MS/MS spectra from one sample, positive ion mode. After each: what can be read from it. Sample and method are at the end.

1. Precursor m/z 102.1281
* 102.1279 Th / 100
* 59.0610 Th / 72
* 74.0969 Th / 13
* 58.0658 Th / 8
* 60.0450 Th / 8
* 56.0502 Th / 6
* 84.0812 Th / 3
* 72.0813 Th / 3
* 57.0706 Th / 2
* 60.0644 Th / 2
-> Composition C6H16N+; not identified further. Eluted at 11.7 min.

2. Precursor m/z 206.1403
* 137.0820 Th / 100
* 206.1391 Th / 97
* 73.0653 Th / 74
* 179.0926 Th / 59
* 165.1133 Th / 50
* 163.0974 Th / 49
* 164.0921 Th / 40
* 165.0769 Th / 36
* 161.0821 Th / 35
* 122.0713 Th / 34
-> Ion formula probably C10H16N5+. Confidence 0.68. Eluted at 11.7 min.
Peaks:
  206.1391 C10H16N5+ precursor
  165.1133 C8H13N4+
  163.0974 C8H11N4+
  161.0821 C8H9N4+
  137.0820 C6H9N4+
  122.0713 C6H8N3+

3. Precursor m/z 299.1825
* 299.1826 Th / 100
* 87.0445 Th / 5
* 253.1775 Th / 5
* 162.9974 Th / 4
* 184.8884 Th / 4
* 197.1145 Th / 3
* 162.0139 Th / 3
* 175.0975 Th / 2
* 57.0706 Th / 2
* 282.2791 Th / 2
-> Ion formula probably C14H28NaO5+. This scan alone may not settle the call. Confidence 0.78. Eluted at 11.7 min.
Peaks:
  299.1826 C14H28NaO5+ precursor
  253.1775 C13H26NaO3+
  197.1145 C9H18NaO3+
  175.0975 C8H15O4+
  87.0445 C4H7O2+
  57.0706 C4H9+

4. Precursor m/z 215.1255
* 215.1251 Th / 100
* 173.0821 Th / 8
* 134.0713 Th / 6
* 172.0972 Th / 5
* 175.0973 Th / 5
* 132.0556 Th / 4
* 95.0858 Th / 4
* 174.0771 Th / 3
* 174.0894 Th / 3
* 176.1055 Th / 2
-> Formula: undetermined. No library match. Eluted at 11.7 min.

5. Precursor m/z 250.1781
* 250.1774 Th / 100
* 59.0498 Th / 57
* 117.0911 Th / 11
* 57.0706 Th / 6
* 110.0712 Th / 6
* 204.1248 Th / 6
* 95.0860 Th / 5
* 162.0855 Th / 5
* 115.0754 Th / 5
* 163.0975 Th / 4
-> By mass alone: 95.0860 C7H11+, 59.0498 C3H7O+, 57.0706 C4H9+. Formula: undetermined. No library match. Eluted at 11.7 min.

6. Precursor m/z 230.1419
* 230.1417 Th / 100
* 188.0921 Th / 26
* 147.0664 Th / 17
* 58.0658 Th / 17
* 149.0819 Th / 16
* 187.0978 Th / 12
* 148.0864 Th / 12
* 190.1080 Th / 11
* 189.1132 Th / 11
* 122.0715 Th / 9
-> By mass alone: 58.0658 C3H8N+. Formula: undetermined. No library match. Eluted at 11.8 min.

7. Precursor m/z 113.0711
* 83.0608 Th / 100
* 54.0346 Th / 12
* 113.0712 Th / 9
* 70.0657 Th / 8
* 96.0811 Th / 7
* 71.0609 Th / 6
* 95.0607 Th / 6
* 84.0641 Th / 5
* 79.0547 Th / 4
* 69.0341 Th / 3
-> Ion C5H9N2O+, likely [M+H]+ of C5H8N2O; structure open. Confidence 0.76. Eluted at 11.8 min.
Peaks:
  113.0712 C5H9N2O+ precursor
  95.0607 C5H7N2+
  83.0608 C4H7N2+
  71.0609 C3H7N2+
  70.0657 C4H8N+
  54.0346 C3H4N+

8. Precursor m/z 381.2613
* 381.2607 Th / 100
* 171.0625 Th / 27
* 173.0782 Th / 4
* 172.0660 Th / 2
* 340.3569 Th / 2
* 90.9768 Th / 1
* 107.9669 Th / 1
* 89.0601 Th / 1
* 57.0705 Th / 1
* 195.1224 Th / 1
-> Ion formula probably C20H38NaO5+. Confidence 0.67. Eluted at 11.8 min.
Peaks:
  381.2607 C20H38NaO5+ precursor
  173.0782 C6H14NaO4+
  171.0625 C6H12NaO4+

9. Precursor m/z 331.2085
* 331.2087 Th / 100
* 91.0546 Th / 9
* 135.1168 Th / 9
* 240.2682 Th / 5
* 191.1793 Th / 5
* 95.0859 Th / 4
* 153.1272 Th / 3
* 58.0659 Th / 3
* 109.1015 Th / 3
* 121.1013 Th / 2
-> By mass alone: 135.1168 C10H15+, 121.1013 C9H13+, 109.1015 C8H13+, 95.0859 C7H11+, 91.0546 C7H7+, 58.0659 C3H8N+. Often a marker: 91.0546 (benzyl or tropylium); isomers are possible. Formula: undetermined. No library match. Eluted at 11.8 min.

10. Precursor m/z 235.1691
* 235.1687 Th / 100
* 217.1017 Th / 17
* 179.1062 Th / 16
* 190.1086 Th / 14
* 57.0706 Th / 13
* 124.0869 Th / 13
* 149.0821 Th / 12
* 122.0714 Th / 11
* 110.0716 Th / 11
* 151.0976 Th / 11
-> Ion formula probably C15H23O2+. The call may need more than this one scan. Eluted at 11.8 min.

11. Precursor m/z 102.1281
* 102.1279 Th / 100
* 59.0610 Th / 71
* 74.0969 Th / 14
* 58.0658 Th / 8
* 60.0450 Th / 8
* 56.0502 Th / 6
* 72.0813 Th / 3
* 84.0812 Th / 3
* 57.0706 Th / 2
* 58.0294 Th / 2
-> Composition C6H16N+; not identified further. Eluted at 11.8 min.

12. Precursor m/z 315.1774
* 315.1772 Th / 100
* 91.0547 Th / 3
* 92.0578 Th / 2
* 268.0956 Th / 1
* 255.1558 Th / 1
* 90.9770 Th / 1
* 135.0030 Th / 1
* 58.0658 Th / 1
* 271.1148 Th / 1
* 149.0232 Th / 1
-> Losses from the precursor: C2H4O2 to 255.1558. By mass alone: 91.0547 C7H7+, 58.0658 C3H8N+. Often a marker: 91.0547 (benzyl or tropylium); isomers are possible. Formula: undetermined. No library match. Eluted at 11.8 min.

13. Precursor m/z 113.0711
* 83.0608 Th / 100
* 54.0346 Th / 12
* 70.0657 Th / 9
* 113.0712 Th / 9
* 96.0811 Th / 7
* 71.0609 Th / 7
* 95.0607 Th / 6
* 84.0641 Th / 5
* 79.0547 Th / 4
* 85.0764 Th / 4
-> Ion C5H9N2O+, likely [M+H]+ of C5H8N2O; structure open. Confidence 0.76. Eluted at 11.8 min.
Peaks:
  113.0712 C5H9N2O+ precursor
  95.0607 C5H7N2+
  83.0608 C4H7N2+
  71.0609 C3H7N2+
  70.0657 C4H8N+
  54.0346 C3H4N+

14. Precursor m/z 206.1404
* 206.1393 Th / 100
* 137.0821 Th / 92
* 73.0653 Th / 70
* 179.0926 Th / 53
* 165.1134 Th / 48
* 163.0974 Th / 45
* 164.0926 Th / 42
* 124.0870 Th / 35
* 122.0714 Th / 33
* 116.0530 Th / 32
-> Ion formula probably C10H16N5+. Confidence 0.68. Eluted at 11.9 min.
Peaks:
  206.1393 C10H16N5+ precursor
  165.1134 C8H13N4+
  164.0926 C7H10N5+
  163.0974 C8H11N4+
  137.0821 C6H9N4+
  124.0870 C6H10N3+
  122.0714 C6H8N3+

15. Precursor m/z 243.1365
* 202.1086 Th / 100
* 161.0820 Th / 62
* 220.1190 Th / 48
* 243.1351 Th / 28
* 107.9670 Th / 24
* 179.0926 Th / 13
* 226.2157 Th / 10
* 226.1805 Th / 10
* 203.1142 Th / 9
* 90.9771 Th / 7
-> Ion formula probably C12H15N6+. Another ion of the same compound would help confirm this. Confidence 0.89. Eluted at 11.9 min.
Peaks:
  243.1351 C12H15N6+ precursor
  202.1086 C10H12N5+
  161.0820 C8H9N4+

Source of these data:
Mass spectrometer: Q Exactive
Study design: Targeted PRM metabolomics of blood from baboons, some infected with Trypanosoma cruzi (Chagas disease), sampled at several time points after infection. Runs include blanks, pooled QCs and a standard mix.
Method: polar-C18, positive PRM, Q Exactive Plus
Run type: blank
Study: Massive UTEP BB Pos PRM 04192019
